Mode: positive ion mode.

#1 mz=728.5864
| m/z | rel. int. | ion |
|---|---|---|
| 111.1158 | 11 | C8H15+ |
| 113.1295 | 4 |  |
| 117.0899 | 13 | C6H13O2+ |
| 123.1139 | 2 |  |
| 125.1312 | 4 |  |
| 127.1476 | 7 | C9H19+ |
| 133.0631 | 2 |  |
| 133.0852 | 100 |  |
| 135.1003 | 3 |  |
| 141.1623 | 4 |  |
| 175.0975 | 4 |  |
| 177.1115 | 24 |  |
| 183.2092 | 2 |  |
| 221.1380 | 2 |  |
-> Tentatively CCCCCCCCCCCCCCCCCCOCCOCCOCCOCCOCCOCCOCCOCCOCCOCCO or a related isomer (C38H78O11, [M+NH4]+). Likely class: Organooxygen compounds. Retention time: 1181 s.
Possible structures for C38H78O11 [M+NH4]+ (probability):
CCCCCCCCCCCCCCCCCCOCCOCCOCCOCCOCCOCCOCCOCCOCCOCCO (60%)
none of these (40%)

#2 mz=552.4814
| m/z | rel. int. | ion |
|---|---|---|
| 100.1106 | 12 |  |
| 109.0999 | 9 | C8H13+ |
| 111.1167 | 11 | C8H15+ |
| 113.1276 | 6 |  |
| 117.0679 | 6 | C9H9+ |
| 117.0899 | 9 | C6H13O2+ |
| 130.0604 | 9 |  |
| 131.0659 | 10 |  |
| 133.0854 | 100 |  |
| 177.1110 | 16 |  |
| 207.9959 | 8 |  |
| 265.1153 | 9 |  |
| 317.0874 | 6 |  |
| 380.3868 | 5 |  |
-> Ion formula probably C30H66NO7+. Retention time: 1226 s.
Possible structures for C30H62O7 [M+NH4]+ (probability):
CCCCCCCCCCCCCCCCCCOCCOCCOCCOCCOCCOCCO (38%)
CCCCCCCCCCOCCOCCOCCOCCOCCOCCOCCCCCCCC (3%)
none of these (59%)

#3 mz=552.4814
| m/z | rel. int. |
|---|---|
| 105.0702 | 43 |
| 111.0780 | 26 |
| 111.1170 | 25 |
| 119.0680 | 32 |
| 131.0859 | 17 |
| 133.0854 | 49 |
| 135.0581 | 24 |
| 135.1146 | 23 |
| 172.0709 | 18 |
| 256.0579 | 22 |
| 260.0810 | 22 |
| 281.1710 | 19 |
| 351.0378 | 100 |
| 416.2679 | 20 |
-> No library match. No confident formula. Small ions: 131.0859 C10H11+, 111.1170 C8H15+, 105.0702 C8H9+. Retention time: 1268 s.

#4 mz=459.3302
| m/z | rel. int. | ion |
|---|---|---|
| 101.0572 | 11 |  |
| 107.0841 | 29 | C8H11+ |
| 109.1024 | 40 |  |
| 111.1180 | 6 |  |
| 117.0538 | 100 | C5H9O3+ |
| 121.1017 | 35 | C9H13+ |
| 132.0788 | 9 |  |
| 135.1161 | 33 | C10H15+ |
| 147.0634 | 6 | C6H11O4+ |
| 147.1127 | 14 |  |
| 161.0609 | 11 |  |
| 177.1613 | 8 | C13H21+ |
| 265.2455 | 8 |  |
| 339.2812 | 7 |  |
-> Ion formula probably C25H47O7+. Retention time: 1244 s.
Possible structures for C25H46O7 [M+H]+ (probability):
CCCCCCCCCCCCCCCC(CC(=O)OC(CO)COC(C)=O)OC(C)=O (38%)
none of these (62%)

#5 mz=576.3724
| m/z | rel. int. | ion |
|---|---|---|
| 109.1001 | 38 | C8H13+ |
| 111.0787 | 13 | C7H11O+ |
| 111.1150 | 13 | C8H15+ |
| 119.0854 | 14 | C9H11+ |
| 121.0997 | 24 | C9H13+ |
| 123.1175 | 12 | C9H15+ |
| 133.1007 | 13 | C10H13+ |
| 147.1168 | 12 | C11H15+ |
| 159.0640 | 100 | C7H11O4+ |
| 163.1440 | 12 |  |
| 245.2241 | 18 | C18H29+ |
| 263.2368 | 17 | C18H31O+ |
| 351.1609 | 13 | C15H27O9+ |
| 397.2931 | 15 | C23H41O5+ |
-> C29H54NO10+; most likely C29H50O10 as [M+NH4]+. No structure assigned. A better scan would help confirm this. Retention time: 1254 s.
Possible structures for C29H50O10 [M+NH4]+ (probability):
2,3-diacetyloxypropyl 9,10-diacetyloxyoctadecanoate, CCCCCCCCC(OC(C)=O)C(CCCCCCCC(=O)OCC(COC(C)=O)OC(C)=O)OC(C)=O (9%)
1,3-diacetyloxypropan-2-yl 9,10-diacetyloxyoctadecanoate, CCCCCCCCC(OC(C)=O)C(CCCCCCCC(=O)OC(COC(C)=O)COC(C)=O)OC(C)=O (3%)
none of these (88%)

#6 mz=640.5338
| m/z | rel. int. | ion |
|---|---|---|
| 111.1155 | 7 | C8H15+ |
| 113.1313 | 27 | C8H17+ |
| 125.1299 | 12 |  |
| 133.0852 | 100 |  |
| 148.1148 | 10 |  |
| 159.1115 | 7 |  |
| 177.1114 | 24 |  |
| 340.0341 | 9 |  |
| 395.0872 | 15 |  |
| 396.0913 | 11 |  |
| 471.1180 | 12 |  |
| 527.1823 | 7 |  |
| 528.1843 | 16 |  |
| 584.2499 | 25 |  |
-> C34H74NO9+; most likely C34H70O9 as [M+NH4]+. No structure assigned. Retention time: 1207 s.
Possible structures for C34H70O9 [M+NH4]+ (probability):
CCCCCCCCCCCCCCCCCCOCCOCCOCCOCCOCCOCCOCCOCCO (48%)
CCCCCCCCCCOCCOCCOCCOCCOCCOCCOCCOCCOCCCCCCCC (4%)
none of these (48%)

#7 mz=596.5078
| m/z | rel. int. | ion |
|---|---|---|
| 111.1158 | 17 | C8H15+ |
| 115.0745 | 14 | C6H11O2+ |
| 117.0898 | 17 | C6H13O2+ |
| 125.1299 | 16 |  |
| 127.1469 | 13 | C9H19+ |
| 131.0687 | 13 | C6H11O3+ |
| 133.0847 | 100 |  |
| 151.1438 | 12 |  |
| 183.2132 | 12 |  |
| 197.1305 | 13 | C15H17+ |
| 223.0699 | 11 |  |
| 238.0823 | 15 |  |
| 320.1221 | 11 |  |
| 532.4119 | 11 |  |
-> Ion formula probably C32H70NO8+. Retention time: 1239 s.
Possible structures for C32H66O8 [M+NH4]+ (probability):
CCCCCCCCCCCCCCCCCCOCCOCCOCCOCCOCCOCCOCCO (29%)
none of these (71%)

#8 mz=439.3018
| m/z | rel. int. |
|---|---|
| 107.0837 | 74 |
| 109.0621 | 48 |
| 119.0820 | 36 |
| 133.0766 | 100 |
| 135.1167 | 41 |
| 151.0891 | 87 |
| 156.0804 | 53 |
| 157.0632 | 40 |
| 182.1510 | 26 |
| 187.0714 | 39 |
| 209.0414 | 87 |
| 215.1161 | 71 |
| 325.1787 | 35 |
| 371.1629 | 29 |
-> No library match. No confident formula. Small ions: 156.0804 C11H10N+, 135.1167 C10H15+. Retention time: 1177 s.

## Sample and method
Organism listed for the study: Environmental
Instrument: Agilent 6545 LC/Q-TOF
Run details: medium: GAM medium; treatment: Dantrolene
Study: Drug metabolism by the human gut microbiome
